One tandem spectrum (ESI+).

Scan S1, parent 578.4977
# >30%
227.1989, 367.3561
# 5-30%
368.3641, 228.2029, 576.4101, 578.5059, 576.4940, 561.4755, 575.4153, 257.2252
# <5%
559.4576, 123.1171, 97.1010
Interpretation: Tentative composition C32H68NO7+. Confidence 0.60. Retention time: 551 s.
Fragment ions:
- 97.1010 C7H13+
- 123.1171 C9H15+
- 227.1989 C14H27O2+
- 257.2252 C19H29+

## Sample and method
Source: Homo sapiens
Mass spectrometer: maXis impact HD
Extract: 90% ethanol-water
Method: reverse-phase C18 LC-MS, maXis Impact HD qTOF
Material: stool (fecal swab)
Study: American Gut Phase 1 - Metabolomics
Tags: human, stool, fecal, metabolome
